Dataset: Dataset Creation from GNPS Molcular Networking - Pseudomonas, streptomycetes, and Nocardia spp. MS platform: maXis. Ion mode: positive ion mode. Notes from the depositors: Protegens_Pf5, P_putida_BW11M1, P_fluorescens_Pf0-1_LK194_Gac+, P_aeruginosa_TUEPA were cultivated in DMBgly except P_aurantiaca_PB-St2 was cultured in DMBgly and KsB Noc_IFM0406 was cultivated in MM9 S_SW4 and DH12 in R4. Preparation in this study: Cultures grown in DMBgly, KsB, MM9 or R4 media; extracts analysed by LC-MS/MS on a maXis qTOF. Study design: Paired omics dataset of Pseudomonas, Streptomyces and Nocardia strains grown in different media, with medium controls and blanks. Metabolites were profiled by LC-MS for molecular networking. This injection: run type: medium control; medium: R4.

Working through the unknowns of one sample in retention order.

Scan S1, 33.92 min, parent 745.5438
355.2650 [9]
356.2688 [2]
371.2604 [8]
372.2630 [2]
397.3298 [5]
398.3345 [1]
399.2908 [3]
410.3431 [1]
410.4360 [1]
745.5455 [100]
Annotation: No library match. Formula: undetermined.

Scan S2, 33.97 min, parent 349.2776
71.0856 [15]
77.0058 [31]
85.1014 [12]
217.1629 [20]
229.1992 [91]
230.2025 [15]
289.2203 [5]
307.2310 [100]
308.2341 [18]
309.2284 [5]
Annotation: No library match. Formula: undetermined. Precursor loses C3H6 to 307.2310. Low-mass fragments fit 85.1014 C6H13+, 71.0856 C5H11+.

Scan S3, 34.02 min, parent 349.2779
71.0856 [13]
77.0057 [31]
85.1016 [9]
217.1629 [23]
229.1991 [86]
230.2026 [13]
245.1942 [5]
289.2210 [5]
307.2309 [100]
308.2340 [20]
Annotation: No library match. Formula: undetermined. Precursor loses C3H6 to 307.2309. Low-mass fragments fit 85.1016 C6H13+, 71.0856 C5H11+.

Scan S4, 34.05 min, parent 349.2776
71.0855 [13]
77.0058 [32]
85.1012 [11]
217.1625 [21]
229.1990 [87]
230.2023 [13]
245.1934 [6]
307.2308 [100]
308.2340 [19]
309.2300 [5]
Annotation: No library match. Formula candidates: C19H41O3S+ 0.10. Precursor loses C3H6 to 307.2308. Low-mass fragments fit 85.1012 C6H13+, 71.0855 C5H11+.

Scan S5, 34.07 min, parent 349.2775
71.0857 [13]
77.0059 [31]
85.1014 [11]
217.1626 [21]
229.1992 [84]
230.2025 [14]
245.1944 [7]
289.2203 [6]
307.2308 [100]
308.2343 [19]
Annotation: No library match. Formula: undetermined. Precursor loses C3H6 to 307.2308. Low-mass fragments fit 85.1014 C6H13+, 71.0857 C5H11+.

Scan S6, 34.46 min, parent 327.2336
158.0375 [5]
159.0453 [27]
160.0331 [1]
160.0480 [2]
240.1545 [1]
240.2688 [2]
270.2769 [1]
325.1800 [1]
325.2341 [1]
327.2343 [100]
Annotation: Ion formula probably C17H36NaO2S+. This ion alone may not settle the call. (p = 0.56)

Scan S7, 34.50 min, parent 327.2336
71.0860 [1] "C5H11+"
81.0311 [1] "C3H6NaO+"
102.0378 [3]
109.1037 [2]
159.0461 [16] "C5H12NaO2S+"
160.0480 [2]
186.2212 [2]
242.1923 [2]
270.2240 [1]
327.2339 [100] "precursor"
Annotation: Ion formula probably C17H36NaO2S+. This ion alone may not settle the call. (p = 0.67)

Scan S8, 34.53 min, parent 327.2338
87.0255 [1]
103.0217 [2] "C4H7OS+"
158.0384 [4]
159.0458 [16] "C5H12NaO2S+"
160.0483 [2]
214.2167 [1]
225.1658 [1] "C12H26NaS+"
242.1931 [2]
270.2256 [1]
327.2336 [100] "precursor"
Annotation: Ion formula probably C17H36NaO2S+. This ion alone may not settle the call. (p = 0.60)

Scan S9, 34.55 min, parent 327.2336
74.0055 [1]
77.0057 [2] "C2H5OS+"
158.0381 [5]
159.0457 [20] "C5H12NaO2S+"
160.0465 [2]
229.1588 [2]
241.1595 [1] "C12H26NaOS+ (C5H10O lost)"
242.1953 [3]
270.2761 [2]
327.2343 [100] "precursor"
Annotation: Ion formula probably C17H36NaO2S+. This ion alone may not settle the call. (p = 0.64)

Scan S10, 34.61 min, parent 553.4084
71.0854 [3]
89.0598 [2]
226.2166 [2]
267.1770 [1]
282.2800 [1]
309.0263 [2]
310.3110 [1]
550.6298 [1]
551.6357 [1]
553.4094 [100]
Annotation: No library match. Formula: undetermined. Low-mass fragments fit 89.0598 C4H9O2+, 71.0854 C5H11+. Possible markers: 89.0598 (polyethylene glycol unit).

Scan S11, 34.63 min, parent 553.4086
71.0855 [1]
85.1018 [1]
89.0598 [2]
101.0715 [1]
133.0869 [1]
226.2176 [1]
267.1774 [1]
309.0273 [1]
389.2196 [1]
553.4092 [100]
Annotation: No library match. Formula: undetermined. Low-mass fragments fit 133.0869 C6H13O3+, 101.0715 C4H9N2O+, 89.0598 C4H9O2+, 85.1018 C6H13+, 71.0855 C5H11+. Possible markers: 133.0869 (polyethylene glycol unit), 89.0598 (polyethylene glycol unit).

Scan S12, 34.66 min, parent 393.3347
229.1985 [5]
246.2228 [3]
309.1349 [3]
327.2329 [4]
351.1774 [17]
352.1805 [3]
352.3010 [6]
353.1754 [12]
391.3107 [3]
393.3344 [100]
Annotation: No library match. Formula: undetermined.

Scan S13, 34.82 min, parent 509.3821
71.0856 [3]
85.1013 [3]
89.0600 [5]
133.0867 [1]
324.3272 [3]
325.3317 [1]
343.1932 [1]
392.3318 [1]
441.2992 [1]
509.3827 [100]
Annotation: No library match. Formula: undetermined. Low-mass fragments fit 133.0867 C6H13O3+, 89.0600 C4H9O2+, 85.1013 C6H13+, 71.0856 C5H11+. Possible markers: 133.0867 (polyethylene glycol unit), 89.0600 (polyethylene glycol unit).

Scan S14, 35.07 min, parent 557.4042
339.2337 [9] "C18H36NaO2S+"
388.2091 [15]
389.2166 [100] "C18H38NaO3S2+"
390.2197 [24]
391.2133 [11]
555.4249 [19]
557.4050 [87] "precursor"
Annotation: Ion formula probably C30H62NaO3S2+. (p = 0.57).
Chance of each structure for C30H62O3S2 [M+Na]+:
  CCCCCCCCCCCCSCCOCCOCCS(=O)CCCCCCCCCCCC (in silico), p=0.13
  other, p=0.87

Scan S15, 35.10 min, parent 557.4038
339.2336 [9] "C18H36NaO2S+"
388.2090 [14]
389.2165 [100] "C18H38NaO3S2+"
390.2198 [22]
391.2141 [9]
555.4249 [10]
557.4049 [89] "precursor"
Annotation: Ion formula probably C30H62NaO3S2+. (p = 0.57).
Chance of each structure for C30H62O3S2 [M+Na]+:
  CCCCCCCCCCCCSCCOCCOCCS(=O)CCCCCCCCCCCC (in silico), p=0.13
  other, p=0.87

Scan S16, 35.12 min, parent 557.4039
339.2339 [8] "C18H36NaO2S+"
340.2370 [2]
388.2089 [14]
389.2163 [100] "C18H38NaO3S2+"
390.2197 [21]
391.2139 [9]
555.4246 [8]
557.4048 [86] "precursor"
Annotation: Ion formula probably C30H62NaO3S2+. (p = 0.57).
Chance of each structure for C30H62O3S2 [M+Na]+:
  CCCCCCCCCCCCSCCOCCOCCS(=O)CCCCCCCCCCCC (in silico), p=0.13
  other, p=0.87

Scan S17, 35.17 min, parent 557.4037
339.2336 [9] "C18H36NaO2S+"
388.2085 [14]
389.2162 [100] "C18H38NaO3S2+"
390.2192 [22]
391.2140 [10]
392.2163 [2]
555.4248 [5]
557.4045 [90] "precursor"
Annotation: Ion formula probably C30H62NaO3S2+. (p = 0.57).
Chance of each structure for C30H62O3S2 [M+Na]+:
  CCCCCCCCCCCCSCCOCCOCCS(=O)CCCCCCCCCCCC (in silico), p=0.13
  other, p=0.87

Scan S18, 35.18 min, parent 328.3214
58.0651 [19] "C3H8N+"
128.1436 [12] "C8H18N+"
142.1592 [28] "C9H20N+"
156.1752 [15] "C10H22N+"
240.2694 [51] "C16H34N+ (C4H8O2 lost)"
268.3007 [74] "C18H38N+ (C2H4O2 lost)"
269.3044 [17]
284.2956 [100] "C18H38NO+ (C2H4O lost)"
285.2991 [21]
326.3426 [68]
Annotation: Ion C20H42NO2+, likely [M+H]+ of C20H41NO2; structure open. (p = 0.76)

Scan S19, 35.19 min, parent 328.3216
58.0652 [28] "C3H8N+"
128.1436 [16] "C8H18N+"
142.1595 [43] "C9H20N+"
156.1754 [22] "C10H22N+"
240.2693 [59] "C16H34N+ (C4H8O2 lost)"
268.3008 [100] "C18H38N+ (C2H4O2 lost)"
269.3042 [23]
284.2957 [59] "C18H38NO+ (C2H4O lost)"
285.2994 [14]
326.3428 [40]
Annotation: Ion C20H42NO2+, likely [M+H]+ of C20H41NO2; structure open. (p = 0.77)

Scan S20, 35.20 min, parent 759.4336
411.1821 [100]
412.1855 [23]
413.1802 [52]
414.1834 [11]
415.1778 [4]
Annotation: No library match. Formula candidates: C42H63O12+ 0.11.

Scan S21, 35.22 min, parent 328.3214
58.0651 [28] "C3H8N+"
128.1440 [13] "C8H18N+"
142.1595 [41] "C9H20N+"
156.1750 [23] "C10H22N+"
184.2065 [13] "C12H26N+"
240.2695 [48] "C16H34N+ (C4H8O2 lost)"
268.3007 [100] "C18H38N+ (C2H4O2 lost)"
269.3044 [22]
284.2955 [18] "C18H38NO+ (C2H4O lost)"
326.3425 [13]
Annotation: Ion C20H42NO2+, likely [M+H]+ of C20H41NO2; structure open. (p = 0.77)

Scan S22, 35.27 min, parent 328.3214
58.0651 [27] "C3H8N+"
69.0700 [7] "C5H9+"
128.1439 [12] "C8H18N+"
142.1595 [35] "C9H20N+"
156.1753 [23] "C10H22N+"
170.1911 [12] "C11H24N+"
184.2066 [12] "C12H26N+"
240.2693 [33] "C16H34N+ (C4H8O2 lost)"
268.3007 [100] "C18H38N+ (C2H4O2 lost)"
269.3040 [24]
Annotation: Ion C20H42NO2+, likely [M+H]+ of C20H41NO2; structure open. (p = 0.77)

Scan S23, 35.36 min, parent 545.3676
237.0240 [3]
327.1976 [13] "C16H32NaO3S+"
328.2008 [2]
376.1724 [17]
377.1800 [100] "C16H34NaO4S2+"
378.1828 [21]
379.1780 [9]
405.2112 [5] "C18H38NaO4S2+"
545.3688 [76] "precursor"
Annotation: Ion formula probably C28H58NaO4S2+. (p = 0.68)

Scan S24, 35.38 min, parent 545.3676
237.0231 [3]
327.1973 [13] "C16H32NaO3S+"
328.2005 [2]
376.1724 [17]
377.1801 [100] "C16H34NaO4S2+"
378.1833 [18]
379.1772 [9]
405.2112 [3]
545.3688 [74] "precursor"
Annotation: Ion formula probably C28H58NaO4S2+. (p = 0.68)

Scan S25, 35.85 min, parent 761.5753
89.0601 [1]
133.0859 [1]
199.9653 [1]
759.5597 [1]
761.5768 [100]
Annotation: Ion formula probably C40H82NaO11+. A better scan would help confirm this. (p = 0.69).
Chance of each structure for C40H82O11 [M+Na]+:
  CCCCCCCCCCOCCOCCOCCOCCOCCOCCOCCOCCOCCOCCOCCCCCCCCCC, p=0.08
  CCCCCCCCCCCCCCOCC(C)OCC(C)OCC(C)OCC(C)OCC(C)OCC(C)OCCOCCOCCOCCO, p=0.04
  other, p=0.88

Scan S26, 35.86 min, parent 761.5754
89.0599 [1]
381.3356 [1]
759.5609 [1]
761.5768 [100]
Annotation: Ion formula probably C40H82NaO11+. A better scan would help confirm this. (p = 0.69).
Chance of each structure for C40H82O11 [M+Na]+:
  CCCCCCCCCCOCCOCCOCCOCCOCCOCCOCCOCCOCCOCCOCCCCCCCCCC, p=0.08
  CCCCCCCCCCCCCCOCC(C)OCC(C)OCC(C)OCC(C)OCC(C)OCC(C)OCCOCCOCCOCCO, p=0.04
  other, p=0.88

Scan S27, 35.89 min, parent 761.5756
89.0601 [1]
133.0865 [1]
381.3347 [1] "C22H46NaO3+"
761.5765 [100] "precursor"
Annotation: Ion formula probably C40H82NaO11+. A better scan would help confirm this. (p = 0.69).
Chance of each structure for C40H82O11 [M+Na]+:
  CCCCCCCCCCOCCOCCOCCOCCOCCOCCOCCOCCOCCOCCOCCCCCCCCCC, p=0.08
  CCCCCCCCCCCCCCOCC(C)OCC(C)OCC(C)OCC(C)OCC(C)OCC(C)OCCOCCOCCOCCO, p=0.04
  other, p=0.88

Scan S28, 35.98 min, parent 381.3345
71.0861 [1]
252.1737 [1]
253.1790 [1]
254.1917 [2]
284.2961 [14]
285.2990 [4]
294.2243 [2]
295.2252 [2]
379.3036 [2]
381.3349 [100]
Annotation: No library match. Formula: undetermined. Low-mass fragments fit 71.0861 C5H11+.

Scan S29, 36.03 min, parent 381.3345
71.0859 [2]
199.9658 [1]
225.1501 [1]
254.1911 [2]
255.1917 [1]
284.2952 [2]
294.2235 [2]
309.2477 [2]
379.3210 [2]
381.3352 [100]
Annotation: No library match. Formula: undetermined. Low-mass fragments fit 71.0859 C5H11+.

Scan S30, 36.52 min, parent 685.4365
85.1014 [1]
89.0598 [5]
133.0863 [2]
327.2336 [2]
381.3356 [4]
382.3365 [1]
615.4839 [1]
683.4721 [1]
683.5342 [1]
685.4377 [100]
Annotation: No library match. Formula: undetermined. Low-mass fragments fit 89.0598 C4H9O2+, 85.1014 C6H13+. Possible markers: 89.0598 (polyethylene glycol unit).

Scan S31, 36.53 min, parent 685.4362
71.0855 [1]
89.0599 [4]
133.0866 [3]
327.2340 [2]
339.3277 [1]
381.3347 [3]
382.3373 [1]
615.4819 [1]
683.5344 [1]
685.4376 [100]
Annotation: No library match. Formula: undetermined. Low-mass fragments fit 133.0866 C6H13O3+, 89.0599 C4H9O2+, 71.0855 C5H11+. Possible markers: 133.0866 (polyethylene glycol unit), 89.0599 (polyethylene glycol unit).

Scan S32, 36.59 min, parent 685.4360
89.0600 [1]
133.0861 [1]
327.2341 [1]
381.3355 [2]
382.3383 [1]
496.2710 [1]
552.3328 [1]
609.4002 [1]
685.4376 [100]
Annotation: Ion formula probably C42H63NaO4P+. This ion alone may not settle the call.

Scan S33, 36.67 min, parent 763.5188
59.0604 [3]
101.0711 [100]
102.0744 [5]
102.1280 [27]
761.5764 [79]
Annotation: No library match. Formula: undetermined. Low-mass fragments fit 102.1280 C6H16N+, 101.0711 C4H9N2O+.

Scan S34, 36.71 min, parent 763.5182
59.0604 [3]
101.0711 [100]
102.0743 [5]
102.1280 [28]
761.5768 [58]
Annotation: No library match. Formula: undetermined. Low-mass fragments fit 102.1280 C6H16N+, 101.0711 C4H9N2O+.
